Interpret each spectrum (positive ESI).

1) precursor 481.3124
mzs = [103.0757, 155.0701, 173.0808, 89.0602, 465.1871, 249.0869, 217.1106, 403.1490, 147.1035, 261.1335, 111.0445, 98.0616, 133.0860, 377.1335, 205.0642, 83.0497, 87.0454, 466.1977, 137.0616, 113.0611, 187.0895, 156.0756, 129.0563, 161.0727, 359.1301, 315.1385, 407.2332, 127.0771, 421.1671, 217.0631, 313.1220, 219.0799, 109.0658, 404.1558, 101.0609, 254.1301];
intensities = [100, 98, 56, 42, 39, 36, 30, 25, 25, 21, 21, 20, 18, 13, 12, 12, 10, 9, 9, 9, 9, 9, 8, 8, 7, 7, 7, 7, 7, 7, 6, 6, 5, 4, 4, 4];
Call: Ion formula probably C25H46NaO7+. This spectrum alone may not be enough to confirm it. Observed at 228 s.

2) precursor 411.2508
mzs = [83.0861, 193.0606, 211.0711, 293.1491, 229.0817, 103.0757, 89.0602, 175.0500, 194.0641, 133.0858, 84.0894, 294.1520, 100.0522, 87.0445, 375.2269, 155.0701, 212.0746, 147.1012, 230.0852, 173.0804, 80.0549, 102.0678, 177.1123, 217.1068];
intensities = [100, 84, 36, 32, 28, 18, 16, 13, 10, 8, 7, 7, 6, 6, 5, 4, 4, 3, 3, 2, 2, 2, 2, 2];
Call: By mass alone: 89.0602 C4H9O2+, 87.0445 C4H7O2+, 83.0861 C6H11+. Commonly read as 89.0602 (polyethylene glycol unit), though other structures fit. Ranked ion formulas (unconfirmed): C21H35N2O6+, score 0.34. Observed at 229 s.

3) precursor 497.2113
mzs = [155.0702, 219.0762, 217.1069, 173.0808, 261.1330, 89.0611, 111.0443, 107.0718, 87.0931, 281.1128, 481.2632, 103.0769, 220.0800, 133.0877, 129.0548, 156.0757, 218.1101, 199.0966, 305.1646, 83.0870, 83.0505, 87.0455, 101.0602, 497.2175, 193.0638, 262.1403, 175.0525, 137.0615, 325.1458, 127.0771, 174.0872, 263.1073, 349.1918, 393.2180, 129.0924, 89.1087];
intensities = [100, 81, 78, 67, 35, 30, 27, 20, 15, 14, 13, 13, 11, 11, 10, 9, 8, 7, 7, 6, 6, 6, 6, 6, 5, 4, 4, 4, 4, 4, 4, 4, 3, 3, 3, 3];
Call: Probably not a sample metabolite as such: magnesium adduct ion, MgC17H37N4O9S+. Observed at 229 s.

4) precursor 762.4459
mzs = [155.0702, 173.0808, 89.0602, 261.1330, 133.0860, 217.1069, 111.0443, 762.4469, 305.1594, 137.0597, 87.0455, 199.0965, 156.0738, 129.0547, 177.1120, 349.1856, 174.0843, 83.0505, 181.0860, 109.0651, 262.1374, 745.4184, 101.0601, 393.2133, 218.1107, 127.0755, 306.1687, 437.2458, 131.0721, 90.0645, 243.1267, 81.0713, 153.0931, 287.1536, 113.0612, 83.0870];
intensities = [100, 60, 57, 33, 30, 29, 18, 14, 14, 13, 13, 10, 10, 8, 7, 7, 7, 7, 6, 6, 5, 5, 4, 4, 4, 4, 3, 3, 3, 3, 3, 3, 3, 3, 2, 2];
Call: Ion formula probably C34H68NO17+. This ion alone may not settle the call. Observed at 230 s.

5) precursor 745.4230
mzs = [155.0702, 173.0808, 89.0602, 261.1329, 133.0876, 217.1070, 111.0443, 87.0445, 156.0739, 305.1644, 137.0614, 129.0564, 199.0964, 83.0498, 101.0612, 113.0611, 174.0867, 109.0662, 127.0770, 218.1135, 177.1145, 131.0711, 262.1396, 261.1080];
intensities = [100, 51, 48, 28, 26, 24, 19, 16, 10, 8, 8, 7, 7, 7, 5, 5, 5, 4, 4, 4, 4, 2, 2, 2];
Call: Ion formula probably C34H65O17+. Observed at 230 s.

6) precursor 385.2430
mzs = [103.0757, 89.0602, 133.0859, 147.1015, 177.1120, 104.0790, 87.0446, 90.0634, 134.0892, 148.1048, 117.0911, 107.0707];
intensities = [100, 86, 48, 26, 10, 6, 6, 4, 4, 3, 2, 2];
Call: Tentatively COCCOCCOCCOCCOCCOCCOCCOCCO (C17H36O9, [M+H]+). Likely class: Organooxygen compounds. Observed at 231 s.
Candidates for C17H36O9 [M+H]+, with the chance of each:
  COCCOCCOCCOCCOCCOCCOCCOCCO 53%
  none of these 47%

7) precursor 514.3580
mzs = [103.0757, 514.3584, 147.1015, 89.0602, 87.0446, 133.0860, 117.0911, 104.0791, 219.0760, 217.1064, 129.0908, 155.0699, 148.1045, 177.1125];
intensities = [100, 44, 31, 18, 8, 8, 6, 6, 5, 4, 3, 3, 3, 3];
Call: Ion formula probably C24H52NO10+. This ion alone may not settle the call. Observed at 231 s.

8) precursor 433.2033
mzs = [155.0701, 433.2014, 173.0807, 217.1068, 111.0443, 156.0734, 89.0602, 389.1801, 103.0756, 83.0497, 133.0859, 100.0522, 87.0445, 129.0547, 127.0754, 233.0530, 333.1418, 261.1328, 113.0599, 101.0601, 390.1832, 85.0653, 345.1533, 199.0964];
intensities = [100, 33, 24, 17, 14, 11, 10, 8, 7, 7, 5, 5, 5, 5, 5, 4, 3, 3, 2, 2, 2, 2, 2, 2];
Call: Tentatively 1,4,7,14,17,20-hexaoxacyclohexacosane-8,13,21,26-tetrone, O=C1CCCCC(=O)OCCOCCOC(=O)CCCCC(=O)OCCOCCO1 (C20H32O10, [M+H]+). Likely class: Carboxylic acids and derivatives. Observed at 232 s.
Candidates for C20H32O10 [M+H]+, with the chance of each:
  1,4,7,14,17,20-hexaoxacyclohexacosane-8,13,21,26-tetrone, O=C1CCCCC(=O)OCCOCCOC(=O)CCCCC(=O)OCCOCCO1 65%
  none of these 35%

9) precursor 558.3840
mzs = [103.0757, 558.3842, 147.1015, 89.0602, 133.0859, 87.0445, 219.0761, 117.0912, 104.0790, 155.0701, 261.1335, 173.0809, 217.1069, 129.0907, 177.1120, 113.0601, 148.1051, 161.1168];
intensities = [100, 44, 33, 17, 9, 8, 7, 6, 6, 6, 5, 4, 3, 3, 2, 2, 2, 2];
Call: C26H56NO11+; most likely C26H52O11 as [M+NH4]+. No structure assigned. Observed at 232 s.
Candidates, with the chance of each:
  COCCOCCOCCOCCOCCOCCOCCOCCOCCCCC(=O)OC(C)(C)C as [M+NH4]+ (in silico) 8%
  CCCNCCOCCOCCOCCOCCOCCOCCOCCOCCOCCOCCOC as [M+H]+ 7%
  COCCOCCOCCOCCOCCOCCOCCOCCOC(C)C(=O)OC(C)CC(C)C as [M+NH4]+ 3%
  none of these 82%

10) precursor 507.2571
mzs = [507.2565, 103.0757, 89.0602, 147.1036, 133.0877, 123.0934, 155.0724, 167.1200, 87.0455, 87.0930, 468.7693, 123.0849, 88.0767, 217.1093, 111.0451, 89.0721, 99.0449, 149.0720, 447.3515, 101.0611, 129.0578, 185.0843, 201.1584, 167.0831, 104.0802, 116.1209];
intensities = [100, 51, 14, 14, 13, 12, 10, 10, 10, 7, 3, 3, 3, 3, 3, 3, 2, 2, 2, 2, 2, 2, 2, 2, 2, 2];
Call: Tentatively C=CCOCCOCCOCCOCCOCCOCCOCCOCCOCCOC (C22H44O10, [M+K]+). Likely class: Organooxygen compounds. This ion alone may not settle the call. Observed at 234 s.

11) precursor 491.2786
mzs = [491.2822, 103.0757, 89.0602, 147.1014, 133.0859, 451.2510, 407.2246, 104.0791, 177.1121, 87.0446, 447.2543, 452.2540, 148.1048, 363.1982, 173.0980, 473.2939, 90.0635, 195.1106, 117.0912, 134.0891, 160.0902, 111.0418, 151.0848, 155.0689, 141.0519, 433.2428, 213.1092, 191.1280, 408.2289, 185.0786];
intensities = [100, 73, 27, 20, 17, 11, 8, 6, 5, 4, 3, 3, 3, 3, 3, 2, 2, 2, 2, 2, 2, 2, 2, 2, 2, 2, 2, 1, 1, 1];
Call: Ion formula probably C22H44NaO10+. Observed at 234 s.

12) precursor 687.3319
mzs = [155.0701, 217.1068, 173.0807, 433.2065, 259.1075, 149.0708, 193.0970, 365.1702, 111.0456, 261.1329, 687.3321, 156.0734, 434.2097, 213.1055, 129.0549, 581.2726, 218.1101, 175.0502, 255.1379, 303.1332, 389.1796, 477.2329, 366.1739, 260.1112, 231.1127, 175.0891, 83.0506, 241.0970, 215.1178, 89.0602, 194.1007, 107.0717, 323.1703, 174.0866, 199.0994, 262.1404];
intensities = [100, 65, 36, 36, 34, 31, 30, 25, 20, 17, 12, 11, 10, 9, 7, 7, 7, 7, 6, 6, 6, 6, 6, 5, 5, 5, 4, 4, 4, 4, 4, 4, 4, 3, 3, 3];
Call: Ion formula probably C32H51N2O14+. Observed at 235 s.

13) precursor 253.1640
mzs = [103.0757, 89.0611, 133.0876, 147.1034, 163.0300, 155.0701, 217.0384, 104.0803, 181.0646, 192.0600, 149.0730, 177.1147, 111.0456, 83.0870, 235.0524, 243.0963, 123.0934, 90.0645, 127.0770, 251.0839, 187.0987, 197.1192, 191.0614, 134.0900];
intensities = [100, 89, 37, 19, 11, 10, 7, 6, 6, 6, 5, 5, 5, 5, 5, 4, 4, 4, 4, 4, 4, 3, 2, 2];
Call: [M+H]+ of C11H24O6; probably 2,5,8,11,14-Pentaoxahexadecan-16-ol, COCCOCCOCCOCCOCCO or a near isomer. Likely class: Organooxygen compounds. Observed at 235 s.
Candidates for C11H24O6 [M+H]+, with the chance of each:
  2,5,8,11,14-Pentaoxahexadecan-16-ol, COCCOCCOCCOCCOCCO 46%
  none of these 54%

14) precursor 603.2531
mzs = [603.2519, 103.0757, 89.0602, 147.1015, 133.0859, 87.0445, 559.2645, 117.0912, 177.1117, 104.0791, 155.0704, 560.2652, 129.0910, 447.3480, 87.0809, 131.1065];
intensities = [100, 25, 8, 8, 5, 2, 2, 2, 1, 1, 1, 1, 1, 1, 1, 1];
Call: By mass alone: 89.0602 C4H9O2+, 87.0445 C4H7O2+. Commonly read as 89.0602 (polyethylene glycol unit), though other structures fit. Ranked ion formulas (unconfirmed): C24H43O17+, score 0.10. Observed at 235 s.

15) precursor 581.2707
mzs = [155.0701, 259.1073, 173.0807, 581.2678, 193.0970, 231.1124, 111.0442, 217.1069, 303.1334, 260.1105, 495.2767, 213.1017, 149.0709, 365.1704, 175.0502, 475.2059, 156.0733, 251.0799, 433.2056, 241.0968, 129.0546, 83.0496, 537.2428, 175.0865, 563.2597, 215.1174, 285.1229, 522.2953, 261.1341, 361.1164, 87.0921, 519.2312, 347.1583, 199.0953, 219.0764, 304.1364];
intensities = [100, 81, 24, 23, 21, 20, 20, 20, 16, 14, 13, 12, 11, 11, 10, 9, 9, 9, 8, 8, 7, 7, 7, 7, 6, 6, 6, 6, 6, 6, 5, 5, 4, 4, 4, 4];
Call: By mass alone: 87.0921 C4H11N2+. Ranked ion formulas (unconfirmed): C29H37N6O7+, score 0.13. Observed at 236 s.

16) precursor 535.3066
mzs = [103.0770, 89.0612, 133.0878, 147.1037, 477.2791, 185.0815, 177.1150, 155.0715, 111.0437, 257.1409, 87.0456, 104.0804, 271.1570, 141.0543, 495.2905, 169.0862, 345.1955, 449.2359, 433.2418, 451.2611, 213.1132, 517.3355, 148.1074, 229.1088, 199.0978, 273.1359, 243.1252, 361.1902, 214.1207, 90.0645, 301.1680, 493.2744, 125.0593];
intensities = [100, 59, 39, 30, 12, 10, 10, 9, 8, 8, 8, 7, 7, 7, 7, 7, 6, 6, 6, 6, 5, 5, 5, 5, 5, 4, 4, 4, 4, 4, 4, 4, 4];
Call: Ion formula probably C24H48NaO11+. Observed at 237 s.

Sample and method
Species: Homo sapiens
MS platform: Q Exactive
Preparation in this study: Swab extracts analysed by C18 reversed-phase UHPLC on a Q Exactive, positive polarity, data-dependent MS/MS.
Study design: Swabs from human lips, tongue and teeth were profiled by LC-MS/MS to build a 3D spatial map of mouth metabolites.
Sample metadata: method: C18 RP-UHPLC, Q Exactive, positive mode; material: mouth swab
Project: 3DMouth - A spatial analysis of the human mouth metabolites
